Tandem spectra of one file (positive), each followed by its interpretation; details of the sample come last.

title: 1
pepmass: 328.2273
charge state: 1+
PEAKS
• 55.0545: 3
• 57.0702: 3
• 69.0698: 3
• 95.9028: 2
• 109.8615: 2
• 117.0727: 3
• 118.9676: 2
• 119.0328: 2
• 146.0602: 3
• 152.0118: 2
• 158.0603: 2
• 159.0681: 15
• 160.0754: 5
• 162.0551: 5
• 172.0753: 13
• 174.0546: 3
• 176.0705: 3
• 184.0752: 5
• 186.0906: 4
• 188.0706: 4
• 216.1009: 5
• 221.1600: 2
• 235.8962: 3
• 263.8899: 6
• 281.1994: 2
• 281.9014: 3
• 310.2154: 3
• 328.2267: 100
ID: Mass differences fit H2O to 310.2154. Small ions: 172.0753 C11H10NO+, 69.0698 C5H9+, 57.0702 C4H9+, 55.0545 C4H7+. It comes off at 439 s.

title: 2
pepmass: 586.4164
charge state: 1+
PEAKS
• 57.0702: 6 C4H9+
• 71.0855: 11 C5H11+
• 85.1011: 5 C6H13+
• 89.0598: 19 C4H9O2+
• 95.0856: 4 C7H11+
• 133.0858: 4 C6H13O3+
• 199.1693: 100 C12H23O2+
• 569.3895: 11 C28H57O11+ (loss of NH3)
• 586.4171: 53 C28H60NO11+ precursor
ID: [M+NH4]+ of C28H56O11; best candidate, uncertain: CCCCCCCCCC(=O)OCCOCCOCCOCCOCCOCCOCCOCCOCCO. Likely class: Fatty Acyls. Estimated probability 0.70. It comes off at 439 s.
Structure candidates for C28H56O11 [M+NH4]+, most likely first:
- CCCCCCCCCC(=O)OCCOCCOCCOCCOCCOCCOCCOCCOCCO, p=70%
- something else, p=30%

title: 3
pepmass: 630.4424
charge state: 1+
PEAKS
• 71.0855: 10 C5H11+ (*CCCCC)
• 85.1012: 7 C6H13+ (*CCCCCC)
• 89.0596: 19 C4H9O2+ (*CCOCCO)
• 199.1691: 100 C12H23O2+ (*CCOC(=O)CCCCCCCCC)
• 308.9784: 4
• 409.7514: 5
• 493.8208: 4
• 613.4147: 8 C30H61O12+ (loss of NH3)
• 630.4406: 66 C30H64NO12+ precursor
ID: [M+NH4]+ of C30H60O12, probably CCCCCCCCCC(=O)OCCOCCOCCOCCOCCOCCOCCOCCOCCOCCO. Likely class: Fatty Acyls. Estimated probability 0.72. It comes off at 439 s.
Structure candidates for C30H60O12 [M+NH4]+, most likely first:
- CCCCCCCCCC(=O)OCCOCCOCCOCCOCCOCCOCCOCCOCCOCCO, p=72%
- something else, p=28%

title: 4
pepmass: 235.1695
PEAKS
• 57.0701: 36 C4H9+ (*C(C)(C)C)
• 123.0439: 3 C7H7O2+
• 179.1066: 21 C11H15O2+ (*c1cc(C=O)cc(C(C)(C)C)c1O)
• 235.1691: 100 C15H23O2+ precursor
ID: [M+H]+ of C15H22O2, probably 3,5-Ditert-butyl-4-hydroxybenzaldehyde, CC(C)(C)c1cc(C=O)cc(C(C)(C)C)c1O. Estimated probability 0.88. It comes off at 441 s.
Structure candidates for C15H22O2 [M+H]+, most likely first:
- 3,5-Ditert-butyl-4-hydroxybenzaldehyde, CC(C)(C)c1cc(C=O)cc(C(C)(C)C)c1O, p=88%
- 3,5-Di-tert-butylsalicylaldehyde, CC(C)(C)c1cc(C=O)c(O)c(C(C)(C)C)c1, p=6%
- something else, p=6%

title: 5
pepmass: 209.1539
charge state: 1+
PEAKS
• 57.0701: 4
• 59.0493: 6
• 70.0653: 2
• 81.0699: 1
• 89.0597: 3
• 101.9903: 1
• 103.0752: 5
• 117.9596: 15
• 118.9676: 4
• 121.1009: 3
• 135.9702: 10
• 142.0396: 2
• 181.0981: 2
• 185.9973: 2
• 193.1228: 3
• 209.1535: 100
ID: Small ions: 121.1009 C9H13+, 103.0752 C5H11O2+, 89.0597 C4H9O2+, 81.0699 C6H9+, 59.0493 C3H7O+, 57.0701 C4H9+. Often a marker: 89.0597 (polyethylene glycol unit); isomers are possible. It comes off at 442 s.

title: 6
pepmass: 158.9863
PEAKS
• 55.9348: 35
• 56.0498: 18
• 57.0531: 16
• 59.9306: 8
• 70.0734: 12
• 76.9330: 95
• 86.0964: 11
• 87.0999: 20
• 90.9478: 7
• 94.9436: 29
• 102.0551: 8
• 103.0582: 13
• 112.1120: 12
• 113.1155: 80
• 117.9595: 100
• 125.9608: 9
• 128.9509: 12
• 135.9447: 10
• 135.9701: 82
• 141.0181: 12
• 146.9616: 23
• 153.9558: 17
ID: Likely inorganic or metal-containing ion. Estimated probability 0.80. It comes off at 442 s.

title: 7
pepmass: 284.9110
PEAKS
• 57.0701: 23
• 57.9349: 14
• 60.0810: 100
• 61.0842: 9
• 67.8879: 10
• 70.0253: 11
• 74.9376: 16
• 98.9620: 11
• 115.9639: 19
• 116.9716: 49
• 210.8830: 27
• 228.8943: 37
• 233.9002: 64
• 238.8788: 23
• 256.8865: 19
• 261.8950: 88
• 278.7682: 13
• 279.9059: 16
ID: Likely inorganic or metal-containing ion. Estimated probability 0.80. It comes off at 442 s.

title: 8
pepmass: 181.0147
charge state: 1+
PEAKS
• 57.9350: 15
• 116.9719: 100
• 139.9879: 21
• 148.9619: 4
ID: Likely inorganic or metal-containing ion. Estimated probability 0.80. It comes off at 443 s.

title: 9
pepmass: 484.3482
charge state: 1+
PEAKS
• 57.0701: 6 C4H9+ (*CCCC)
• 71.0856: 7 C5H11+ (*CCCCC)
• 89.0597: 10 C4H9O2+ (*CCOCCO)
• 185.1535: 100 C11H21O2+ (*CCOC(=O)CCCCCCCC)
• 467.3214: 17 C23H47O9+ (loss of NH3)
• 484.3468: 29 C23H50NO9+ precursor
ID: [M+NH4]+ of C23H46O9, probably CCCCCCCCC(=O)OCCOCCOCCOCCOCCOCCOCCO. Likely class: Fatty Acyls. Estimated probability 0.72. It comes off at 449 s.
Structure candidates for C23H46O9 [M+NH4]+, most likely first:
- CCCCCCCCC(=O)OCCOCCOCCOCCOCCOCCOCCO, p=72%
- something else, p=28%

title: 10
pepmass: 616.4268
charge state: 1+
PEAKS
• 57.0702: 9 C4H9+
• 71.0858: 8 C5H11+
• 76.9296: 5
• 89.0598: 18 C4H9O2+
• 143.0439: 4
• 158.1099: 5
• 185.1537: 100 C11H21O2+
• 215.9115: 5
• 240.7475: 5
• 258.2836: 4
• 599.4035: 7
• 616.4273: 63 C29H62NO12+ precursor
ID: [M+NH4]+ of C29H58O12; best candidate, uncertain: CCCCCCCCC(=O)OCCOCCOCCOCCOCCOCCOCCOCCOCCOCCO. Likely class: Fatty Acyls. Estimated probability 0.67. It comes off at 452 s.
Structure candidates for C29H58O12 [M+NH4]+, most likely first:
- CCCCCCCCC(=O)OCCOCCOCCOCCOCCOCCOCCOCCOCCOCCO, p=67%
- something else, p=33%

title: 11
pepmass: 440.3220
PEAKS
• 57.0702: 15 C4H9+
• 62.0602: 13
• 71.0854: 11 C5H11+
• 81.0698: 9 C6H9+
• 84.0808: 7
• 85.0648: 8 C5H9O+
• 89.0598: 6 C4H9O2+
• 102.0914: 19
• 185.1536: 100 C11H21O2+
• 283.2627: 33 C18H35O2+
• 300.2903: 4 C18H38NO2+
• 340.3208: 37
• 423.2940: 23 C21H43O8+ (loss of NH3)
• 440.3199: 12 C21H46NO8+ precursor
ID: Composition C21H46NO8+; not identified further. Likely class: Fatty Acyls. A better scan would help confirm this. Estimated probability 0.97. It comes off at 455 s.

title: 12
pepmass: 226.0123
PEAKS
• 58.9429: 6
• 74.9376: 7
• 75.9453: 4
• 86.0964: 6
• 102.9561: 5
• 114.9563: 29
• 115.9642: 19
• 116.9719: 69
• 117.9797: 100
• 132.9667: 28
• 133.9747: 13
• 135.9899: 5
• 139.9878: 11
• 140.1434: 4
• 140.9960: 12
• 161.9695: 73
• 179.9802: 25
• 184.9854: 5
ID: Likely inorganic or metal-containing ion. Estimated probability 0.80. It comes off at 456 s.

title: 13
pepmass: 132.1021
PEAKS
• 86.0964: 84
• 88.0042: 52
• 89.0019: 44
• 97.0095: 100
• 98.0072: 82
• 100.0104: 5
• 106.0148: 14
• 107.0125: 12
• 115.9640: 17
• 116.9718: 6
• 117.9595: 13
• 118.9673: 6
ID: Composition C6H14NO2+; not identified further. Some main peaks are unassigned, so the spectrum may be mixed. It comes off at 457 s.

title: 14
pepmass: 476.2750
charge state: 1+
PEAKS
• 56.8998: 3
• 57.0337: 4 C3H5O+
• 57.0702: 5 C4H9+
• 67.0541: 4 C5H7+
• 71.0857: 5 C5H11+
• 120.9663: 10
• 168.2015: 4
• 195.0027: 7 C3H9NaO6P+
• 313.2731: 30 C19H37O3+
• 315.7529: 4
• 415.2248: 7
• 433.2324: 23 C19H39NaO7P+ (loss of C2H5N)
• 476.2736: 100 C21H44NNaO7P+ precursor
ID: Tentatively the lipid LPE 16:0 (C21H44NO7P, [M+Na]+). Estimated probability 0.65. It comes off at 457 s.

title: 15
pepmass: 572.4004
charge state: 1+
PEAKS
• 57.0701: 7 C4H9+ (*CCCC)
• 71.0855: 8 C5H11+ (*CCCCC)
• 89.0596: 16 C4H9O2+ (*CCOCCO)
• 133.0854: 5 C6H13O3+ (*CCOCCOCCO)
• 185.1535: 100 C11H21O2+ (*CCOC(=O)CCCCCCCC)
• 555.3745: 8 C27H55O11+ (loss of NH3)
• 572.3988: 53 C27H58NO11+ precursor
ID: [M+NH4]+ of C27H54O11, probably CCCCCCCCC(=O)OCCOCCOCCOCCOCCOCCOCCOCCOCCO. Likely class: Fatty Acyls. Estimated probability 0.71. It comes off at 457 s.
Structure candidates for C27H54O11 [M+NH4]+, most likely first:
- CCCCCCCCC(=O)OCCOCCOCCOCCOCCOCCOCCOCCOCCO, p=71%
- something else, p=29%

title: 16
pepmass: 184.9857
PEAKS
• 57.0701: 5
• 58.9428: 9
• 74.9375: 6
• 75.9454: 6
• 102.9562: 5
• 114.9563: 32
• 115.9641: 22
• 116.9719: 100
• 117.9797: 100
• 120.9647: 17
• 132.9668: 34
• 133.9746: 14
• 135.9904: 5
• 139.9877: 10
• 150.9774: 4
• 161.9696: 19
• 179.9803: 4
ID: Likely inorganic or metal-containing ion. Estimated probability 0.80. It comes off at 458 s.

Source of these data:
Source: Pseudomonas aeruginosa
MS platform: Q Exactive
Preparation in this study: Overnight LB cultures extracted with ethyl acetate then methanol, methanol, or ethanol; Q Exactive with Vanquish UHPLC, C18 column, positive mode, water/acetonitrile with 0.1% formic acid, data-dependent MS/MS.
Study design: Eight clinical Pseudomonas aeruginosa isolates from cystic fibrosis patients were cultured in LB and extracted with three solvent methods to profile specialized metabolites such as quinolones, rhamnolipids, phenazines and pyochelins. Extraction solvent effects on metabolite diversity were compared.
Strain: isolate VVP11
Material: culture
Extract: ethanol
Health: cystic fibrosis clinical isolate
Medium: Lysogeny Broth (LB)
Study: P aeruginosa specialized metabolome
